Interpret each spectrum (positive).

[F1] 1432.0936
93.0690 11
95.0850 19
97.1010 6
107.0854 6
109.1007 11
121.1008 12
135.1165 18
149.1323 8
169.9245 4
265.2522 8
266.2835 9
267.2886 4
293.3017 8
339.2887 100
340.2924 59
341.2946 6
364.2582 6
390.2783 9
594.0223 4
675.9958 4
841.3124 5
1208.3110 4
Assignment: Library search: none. No confident formula. Low-mass fragments fit 149.1323 C11H17+, 135.1165 C10H15+, 121.1008 C9H13+, 109.1007 C8H13+, 107.0854 C8H11+, 97.1010 C7H13+, 95.0850 C7H11+, 93.0690 C7H9+. Retention 58.0 min.

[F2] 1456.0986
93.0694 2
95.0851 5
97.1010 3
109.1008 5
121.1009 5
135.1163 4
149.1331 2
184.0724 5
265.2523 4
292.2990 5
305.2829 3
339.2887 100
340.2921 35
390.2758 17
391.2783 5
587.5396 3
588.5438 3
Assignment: Likely the lipid PE O-36:3 (C41H78NO7P, [2M+H]+). This ion alone may not settle the call. Estimated probability 0.88. Retention 58.0 min.
Fragment ions: 390.2758 C20H41NO4P+; 339.2887 C21H39O3+; 292.2990 C20H38N+; 184.0724 C5H15NO4P+; 135.1163 C10H15+; 121.1009 C9H13+; 109.1008 C8H13+; 95.0851 C7H11+

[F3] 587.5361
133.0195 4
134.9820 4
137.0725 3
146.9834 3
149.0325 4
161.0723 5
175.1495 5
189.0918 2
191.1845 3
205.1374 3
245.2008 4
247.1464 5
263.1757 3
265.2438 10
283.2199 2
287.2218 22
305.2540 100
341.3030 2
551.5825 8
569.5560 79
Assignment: Ion formula probably C39H71O3+. A better scan would help confirm this. Some main peaks are unassigned, so the spectrum may be mixed. Retention 58.0 min.

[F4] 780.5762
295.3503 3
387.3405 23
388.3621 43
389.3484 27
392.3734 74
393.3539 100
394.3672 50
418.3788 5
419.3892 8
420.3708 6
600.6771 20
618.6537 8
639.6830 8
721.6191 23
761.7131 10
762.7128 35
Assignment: Ion formula probably C45H81NO7P+. What was isolated is the M+2 isotope of that ion. Retention 58.4 min.

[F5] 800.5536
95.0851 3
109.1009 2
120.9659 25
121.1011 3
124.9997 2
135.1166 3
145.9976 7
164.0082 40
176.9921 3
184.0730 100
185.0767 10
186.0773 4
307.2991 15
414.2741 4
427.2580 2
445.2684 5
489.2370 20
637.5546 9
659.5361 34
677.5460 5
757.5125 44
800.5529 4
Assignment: Ion formula probably C45H80NNaO7P+. Likely class: Glycerophospholipids. Estimated probability 0.74. Retention 58.6 min.
Fragment ions: 800.5529 C45H80NNaO7P+ (precursor); 757.5125 C43H75NaO7P+ (loss of C2H5N); 659.5361 C43H72NaO3+; 489.2370 C25H39NaO6P+; 445.2684 C21H43NaO6P+; 307.2991 C21H39O+; 164.0082 C2H8NNaO4P+; 145.9976 C2H6NNaO3P+

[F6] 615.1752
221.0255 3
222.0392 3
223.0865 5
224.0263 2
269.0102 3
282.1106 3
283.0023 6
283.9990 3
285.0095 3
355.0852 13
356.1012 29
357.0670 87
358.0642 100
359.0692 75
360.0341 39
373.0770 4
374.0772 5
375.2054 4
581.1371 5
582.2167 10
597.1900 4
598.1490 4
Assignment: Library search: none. Ranked ion formulas (unconfirmed): C24H31N4O15+ 0.49; C25H35N4O10S2+ 0.09. Retention 58.7 min.

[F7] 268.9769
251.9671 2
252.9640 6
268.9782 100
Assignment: Reads as inorganic or metal-containing ion. A better scan would help confirm this. Estimated probability 0.78. Retention 58.7 min.

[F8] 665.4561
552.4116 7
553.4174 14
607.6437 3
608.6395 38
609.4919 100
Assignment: Ion formula probably C42H64O4P+. What was isolated is the M+2 isotope of that ion. Retention 58.8 min.

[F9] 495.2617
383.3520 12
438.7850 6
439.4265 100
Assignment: The ion is C30H40O4P+. A better scan would help confirm this. Some main peaks are unassigned, so the spectrum may be mixed. Retention 58.8 min.

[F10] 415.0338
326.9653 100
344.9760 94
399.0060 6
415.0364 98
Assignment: Reads as inorganic or metal-containing ion. Estimated probability 0.80. Retention 58.8 min.

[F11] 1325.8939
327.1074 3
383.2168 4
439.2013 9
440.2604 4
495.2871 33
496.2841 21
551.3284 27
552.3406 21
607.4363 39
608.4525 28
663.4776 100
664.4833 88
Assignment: Ion formula probably C84H127O8P2+. This ion alone may not settle the call. Some main peaks are unassigned, so the spectrum may be mixed. Retention 58.9 min.

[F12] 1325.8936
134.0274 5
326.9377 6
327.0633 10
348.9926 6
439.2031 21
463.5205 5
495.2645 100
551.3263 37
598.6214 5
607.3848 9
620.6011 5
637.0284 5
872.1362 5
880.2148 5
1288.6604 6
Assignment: Tentatively Tris(2,4-di-tert-butylphenyl)phosphate, CC(C)(C)c1ccc(OP(=O)(Oc2ccc(C(C)(C)C)cc2C(C)(C)C)Oc2ccc(C(C)(C)C)cc2C(C)(C)C)c(C(C)(C)C)c1 (C42H63O4P, [2M+H]+). This ion alone may not settle the call. Estimated probability 0.70. Retention 58.9 min.

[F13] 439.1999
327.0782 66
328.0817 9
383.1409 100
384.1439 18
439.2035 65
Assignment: Likely formula C26H31O4P ([M+H]+, ion C26H32O4P+). Estimated probability 0.78. Retention 58.9 min.
Fragment ions: 439.2035 C26H32O4P+ (precursor); 383.1409 C22H24O4P+ (loss of C4H8); 327.0782 C18H16O4P+
Ranked candidates for C26H31O4P [M+H]+: bis(4-tert-butylphenyl) phenyl phosphate, CC(C)(C)c1ccc(OP(=O)(Oc2ccccc2)Oc2ccc(C(C)(C)C)cc2)cc1 0.30; bis(2-tert-butylphenyl) phenyl phosphate, CC(C)(C)c1ccccc1OP(=O)(Oc1ccccc1)Oc1ccccc1C(C)(C)C 0.12; (2,4-ditert-butylphenyl) diphenyl phosphate, CC(C)(C)c1ccc(OP(=O)(Oc2ccccc2)Oc2ccccc2)c(C(C)(C)C)c1 0.03; not listed 0.55

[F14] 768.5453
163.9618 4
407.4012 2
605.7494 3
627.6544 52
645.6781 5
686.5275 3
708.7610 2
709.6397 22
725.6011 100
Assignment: The ion is C41H80NNaO8P+. A better scan would help confirm this. Some main peaks are unassigned, so the spectrum may be mixed. Retention 59.0 min.

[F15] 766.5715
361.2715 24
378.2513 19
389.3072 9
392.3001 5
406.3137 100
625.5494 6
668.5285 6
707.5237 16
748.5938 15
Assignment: The ion is C44H81NO7P+. Retention 59.1 min.

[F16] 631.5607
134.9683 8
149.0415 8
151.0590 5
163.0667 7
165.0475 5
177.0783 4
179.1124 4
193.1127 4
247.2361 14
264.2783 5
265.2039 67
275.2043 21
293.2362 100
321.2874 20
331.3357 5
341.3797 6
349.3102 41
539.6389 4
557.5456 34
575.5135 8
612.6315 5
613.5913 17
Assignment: The ion is C41H75O4+. A better scan would help confirm this. Retention 59.2 min.

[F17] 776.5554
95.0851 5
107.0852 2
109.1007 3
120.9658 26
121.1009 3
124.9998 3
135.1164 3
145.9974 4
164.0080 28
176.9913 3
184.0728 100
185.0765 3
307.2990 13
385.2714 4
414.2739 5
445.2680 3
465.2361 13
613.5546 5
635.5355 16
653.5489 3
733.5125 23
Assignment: Ion formula probably C43H80NNaO7P+. Estimated probability 0.54. Retention 59.3 min.
Fragment ions: 733.5125 C41H75NaO7P+ (loss of C2H5N); 635.5355 C41H72NaO3+; 465.2361 C23H39NaO6P+; 414.2739 C20H42NNaO4P+; 307.2990 C21H39O+; 164.0080 C2H8NNaO4P+; 145.9974 C2H6NNaO3P+; 95.0851 C7H11+

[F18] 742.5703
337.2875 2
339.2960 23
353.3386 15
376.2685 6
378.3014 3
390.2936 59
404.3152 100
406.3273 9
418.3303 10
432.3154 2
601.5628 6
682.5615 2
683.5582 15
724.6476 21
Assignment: Ion formula probably C42H81NO7P+. Retention 59.4 min.

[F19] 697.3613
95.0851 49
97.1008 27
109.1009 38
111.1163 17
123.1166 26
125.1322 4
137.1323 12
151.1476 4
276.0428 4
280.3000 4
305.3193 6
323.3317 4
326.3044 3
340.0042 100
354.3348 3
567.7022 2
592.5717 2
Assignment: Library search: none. No confident formula. Low-mass fragments fit 137.1323 C10H17+, 123.1166 C9H15+, 111.1163 C8H15+, 109.1009 C8H13+, 97.1008 C7H13+, 95.0851 C7H11+. Retention 59.4 min.

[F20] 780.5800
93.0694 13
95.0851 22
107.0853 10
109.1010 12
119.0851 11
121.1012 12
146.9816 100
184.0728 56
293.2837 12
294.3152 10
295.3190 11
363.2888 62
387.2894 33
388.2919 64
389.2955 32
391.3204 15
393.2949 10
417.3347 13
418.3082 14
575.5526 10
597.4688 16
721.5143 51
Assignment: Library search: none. No confident formula. Low-mass fragments fit 121.1012 C9H13+, 119.0851 C9H11+, 109.1010 C8H13+, 107.0853 C8H11+, 95.0851 C7H11+, 93.0694 C7H9+. Retention 59.5 min.

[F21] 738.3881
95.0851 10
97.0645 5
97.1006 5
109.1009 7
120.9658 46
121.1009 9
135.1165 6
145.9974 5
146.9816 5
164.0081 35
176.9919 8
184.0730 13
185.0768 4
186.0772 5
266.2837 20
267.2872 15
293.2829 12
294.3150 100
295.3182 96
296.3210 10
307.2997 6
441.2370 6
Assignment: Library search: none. No confident formula. Low-mass fragments fit 135.1165 C10H15+, 121.1009 C9H13+, 109.1009 C8H13+, 95.0851 C7H11+. Retention 59.5 min.

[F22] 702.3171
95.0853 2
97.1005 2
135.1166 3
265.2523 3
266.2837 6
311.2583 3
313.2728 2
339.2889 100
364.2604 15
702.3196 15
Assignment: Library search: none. Ranked ion formulas (unconfirmed): C29H52NO18+ 0.12. Retention 59.6 min.

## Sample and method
Organism or sample type: Homo sapiens
Acquired on: LTQ Orbitrap Velos
Study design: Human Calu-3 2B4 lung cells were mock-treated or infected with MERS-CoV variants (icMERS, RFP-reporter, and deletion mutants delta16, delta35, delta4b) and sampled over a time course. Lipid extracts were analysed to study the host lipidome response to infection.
Material: Calu-3 2B4 cells
Time: 18 hours
Treatment: mock infection
Method: lipidomics, positive mode
Project: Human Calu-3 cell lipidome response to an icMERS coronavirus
